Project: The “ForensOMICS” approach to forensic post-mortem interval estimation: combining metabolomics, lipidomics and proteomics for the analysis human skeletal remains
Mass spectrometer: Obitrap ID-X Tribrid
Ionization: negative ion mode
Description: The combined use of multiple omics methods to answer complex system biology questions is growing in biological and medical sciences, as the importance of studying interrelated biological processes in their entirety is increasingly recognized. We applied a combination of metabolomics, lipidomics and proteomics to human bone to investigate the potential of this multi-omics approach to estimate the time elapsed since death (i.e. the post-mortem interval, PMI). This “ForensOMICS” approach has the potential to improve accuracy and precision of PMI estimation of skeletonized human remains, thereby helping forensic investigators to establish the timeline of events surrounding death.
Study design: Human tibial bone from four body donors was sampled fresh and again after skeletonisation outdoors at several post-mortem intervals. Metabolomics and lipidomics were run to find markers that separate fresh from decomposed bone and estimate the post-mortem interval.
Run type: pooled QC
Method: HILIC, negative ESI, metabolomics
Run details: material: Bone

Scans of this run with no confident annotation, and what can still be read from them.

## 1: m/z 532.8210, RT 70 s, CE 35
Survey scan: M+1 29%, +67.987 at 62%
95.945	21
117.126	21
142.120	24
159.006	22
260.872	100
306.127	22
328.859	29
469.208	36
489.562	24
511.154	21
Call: Reads as inorganic or metal-containing ion. This scan alone may not settle the call. (p = 0.78)

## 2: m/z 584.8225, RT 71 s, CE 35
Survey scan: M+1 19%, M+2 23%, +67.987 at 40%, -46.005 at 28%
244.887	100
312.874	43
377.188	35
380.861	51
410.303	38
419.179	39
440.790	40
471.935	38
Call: Reads as inorganic or metal-containing ion. (p = 0.65)

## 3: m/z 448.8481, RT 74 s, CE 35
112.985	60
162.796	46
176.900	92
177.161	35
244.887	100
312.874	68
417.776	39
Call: Reads as inorganic or metal-containing ion. (p = 0.80) The spectrum may be mixed.

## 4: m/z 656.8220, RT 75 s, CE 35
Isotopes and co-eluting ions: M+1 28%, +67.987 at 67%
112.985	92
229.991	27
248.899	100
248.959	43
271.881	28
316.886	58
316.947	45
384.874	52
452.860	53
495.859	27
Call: Reads as inorganic or metal-containing ion. (p = 0.80)

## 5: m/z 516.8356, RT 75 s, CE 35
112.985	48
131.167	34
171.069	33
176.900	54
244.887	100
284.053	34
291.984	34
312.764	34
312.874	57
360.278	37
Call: Reads as inorganic or metal-containing ion. (p = 0.65) The spectrum may be mixed.

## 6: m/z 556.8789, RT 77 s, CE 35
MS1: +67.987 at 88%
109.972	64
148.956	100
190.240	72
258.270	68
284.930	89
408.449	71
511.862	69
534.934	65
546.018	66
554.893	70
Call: Reads as inorganic or metal-containing ion. (p = 0.65)

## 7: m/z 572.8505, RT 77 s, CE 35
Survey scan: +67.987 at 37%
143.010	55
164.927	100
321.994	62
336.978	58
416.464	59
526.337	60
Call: Reads as inorganic or metal-containing ion. This scan alone may not settle the call. (p = 0.78)

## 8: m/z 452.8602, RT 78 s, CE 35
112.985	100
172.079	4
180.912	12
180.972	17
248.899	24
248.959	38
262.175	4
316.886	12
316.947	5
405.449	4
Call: Reads as inorganic or metal-containing ion. (p = 0.80) The spectrum may be mixed.

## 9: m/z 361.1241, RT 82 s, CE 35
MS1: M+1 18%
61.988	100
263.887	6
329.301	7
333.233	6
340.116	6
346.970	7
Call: Tentative formulas, best first: C14H21N2O9-, score 0.18.

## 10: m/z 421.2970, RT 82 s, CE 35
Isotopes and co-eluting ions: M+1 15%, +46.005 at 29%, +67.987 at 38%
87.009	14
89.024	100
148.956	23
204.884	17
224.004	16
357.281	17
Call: Tentative formulas, best first: C22H45O5S-, score 0.12. Precursor loses CH2O2 + H2O to 357.281.

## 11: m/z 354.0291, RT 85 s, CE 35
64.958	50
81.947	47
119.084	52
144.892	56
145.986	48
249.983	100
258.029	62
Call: Reads as inorganic or metal-containing ion. (p = 0.65)

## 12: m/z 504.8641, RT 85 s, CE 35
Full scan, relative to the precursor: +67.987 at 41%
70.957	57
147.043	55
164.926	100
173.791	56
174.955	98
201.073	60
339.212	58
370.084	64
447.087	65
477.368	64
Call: Reads as inorganic or metal-containing ion. This scan alone may not settle the call. (p = 0.77)

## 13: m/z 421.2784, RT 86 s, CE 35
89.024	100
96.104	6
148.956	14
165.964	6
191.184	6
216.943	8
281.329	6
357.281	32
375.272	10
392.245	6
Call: No confident match or formula. The spectrum may be mixed.

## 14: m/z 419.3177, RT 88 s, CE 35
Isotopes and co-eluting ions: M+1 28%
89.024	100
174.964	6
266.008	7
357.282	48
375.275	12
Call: Tentative formulas, best first: C26H43O4-, score 0.67. The first would be C26H44O4 as [M-H]-. Assuming C26H43O4-: fragment formulas: 357.282 C24H37O2-, 89.024 C3H5O3-.

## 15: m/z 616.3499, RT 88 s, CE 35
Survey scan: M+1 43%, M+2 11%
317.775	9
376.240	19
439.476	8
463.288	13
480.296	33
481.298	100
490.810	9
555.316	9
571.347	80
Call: Tentative formulas, best first: C34H50NO9-, score 0.26.

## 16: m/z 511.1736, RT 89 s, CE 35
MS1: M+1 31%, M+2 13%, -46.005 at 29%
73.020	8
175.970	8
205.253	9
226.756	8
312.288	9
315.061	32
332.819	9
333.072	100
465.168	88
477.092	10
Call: Tentative formulas, best first: C23H31N2O9S-, score 0.18. Precursor loses CH2O2 to 465.168.

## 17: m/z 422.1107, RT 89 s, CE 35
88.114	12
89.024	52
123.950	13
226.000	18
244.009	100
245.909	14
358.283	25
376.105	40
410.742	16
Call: Tentative formulas, best first: C19H20NO10-, score 0.58. Assuming C19H20NO10-: fragments: 376.105 C18H18NO8-, 244.009 C8H6NO8-, 89.024 C3H5O3-. Precursor loses CH2O2 to 376.105. The spectrum may be mixed.

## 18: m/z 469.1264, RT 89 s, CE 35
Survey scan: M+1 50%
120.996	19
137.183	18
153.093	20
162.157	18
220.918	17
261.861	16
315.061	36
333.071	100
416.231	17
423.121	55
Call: Precursor loses CH2O2 to 423.121.

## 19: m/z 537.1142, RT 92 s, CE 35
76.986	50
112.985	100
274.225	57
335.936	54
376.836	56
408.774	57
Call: Reads as inorganic or metal-containing ion. (p = 0.65)

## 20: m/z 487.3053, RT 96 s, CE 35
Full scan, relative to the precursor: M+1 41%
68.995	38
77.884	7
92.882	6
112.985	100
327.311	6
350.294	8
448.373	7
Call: Tentative composition C27H44NaO6-. Another ion of the same compound would help confirm this. (p = 0.72).
Fragment ions: 68.995 CH2NaO2-; 112.985 C2H2NaO4-

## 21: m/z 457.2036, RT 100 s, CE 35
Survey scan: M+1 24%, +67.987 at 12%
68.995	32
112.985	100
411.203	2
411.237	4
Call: Tentative composition C20H38ClO7S-. Another ion of the same compound would help confirm this. Some main peaks are unassigned, so the spectrum may be mixed.

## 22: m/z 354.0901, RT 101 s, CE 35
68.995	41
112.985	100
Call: Tentative composition C20H17ClNO3-. Another ion of the same compound would help confirm this. Some main peaks are unassigned, so the spectrum may be mixed. The spectrum may be mixed.

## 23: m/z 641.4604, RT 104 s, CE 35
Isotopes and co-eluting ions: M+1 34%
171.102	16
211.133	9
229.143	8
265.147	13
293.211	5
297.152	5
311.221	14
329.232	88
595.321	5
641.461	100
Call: Tentative composition C36H65O9-. (p = 0.54).
Fragment ions: 171.102 C9H15O3-; 211.133 C12H19O3-; 229.143 C12H21O4-; 293.211 C18H29O3-; 297.152 C12H25O8-; 311.221 C18H31O4-; 329.232 C18H33O5-; 641.461 C36H65O9- (precursor)

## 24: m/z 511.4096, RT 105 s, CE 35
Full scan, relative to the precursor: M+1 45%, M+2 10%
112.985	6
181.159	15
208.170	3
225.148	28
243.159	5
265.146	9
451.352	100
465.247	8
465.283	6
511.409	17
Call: Tentative formulas, best first: C29H55N2O5-, score 0.47.

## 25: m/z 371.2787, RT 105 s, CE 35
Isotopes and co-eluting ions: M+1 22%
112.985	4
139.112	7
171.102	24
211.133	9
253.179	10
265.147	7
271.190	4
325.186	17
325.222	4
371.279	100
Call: Ion C21H39O5-, likely [M-H]- of C21H40O5; structure open. (p = 0.76).
Fragment ions: 139.112 C9H15O-; 171.102 C9H15O3-; 211.133 C12H19O3- (loss of C9H20O2); 253.179 C15H25O3- (loss of C6H14O2); 271.190 C15H27O4- (loss of C6H12O); 371.279 C21H39O5- (precursor)

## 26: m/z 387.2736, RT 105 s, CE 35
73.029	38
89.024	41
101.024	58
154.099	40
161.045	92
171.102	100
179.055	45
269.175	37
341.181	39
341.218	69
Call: Tentative composition C21H39O6-. (p = 0.56) The spectrum may be mixed.
Fragment ions: 73.029 C3H5O2-; 89.024 C3H5O3-; 101.024 C4H5O3-; 161.045 C6H9O5-; 171.102 C9H15O3-; 179.055 C6H11O6-; 269.175 C15H25O4- (loss of C6H14O2)

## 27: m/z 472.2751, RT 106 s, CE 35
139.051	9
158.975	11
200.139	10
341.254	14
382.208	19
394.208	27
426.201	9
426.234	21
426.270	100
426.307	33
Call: Precursor loses CH2O2 to 426.270. The spectrum may be mixed.

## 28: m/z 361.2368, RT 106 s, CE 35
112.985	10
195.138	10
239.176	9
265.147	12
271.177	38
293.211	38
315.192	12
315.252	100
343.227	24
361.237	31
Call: Ion formula C22H33O4-; adduct and structure open. This scan alone may not settle the call. Some main peaks are unassigned, so the spectrum may be mixed. The spectrum may be mixed.

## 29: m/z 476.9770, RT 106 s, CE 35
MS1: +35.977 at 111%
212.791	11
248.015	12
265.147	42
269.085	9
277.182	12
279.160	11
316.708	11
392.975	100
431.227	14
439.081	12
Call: Reads as inorganic or metal-containing ion. This scan alone may not settle the call. (p = 0.77)

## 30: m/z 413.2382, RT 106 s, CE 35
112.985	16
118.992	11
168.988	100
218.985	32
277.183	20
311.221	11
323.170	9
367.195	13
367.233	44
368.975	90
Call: Precursor loses CH2O2 to 367.233. The spectrum may be mixed.
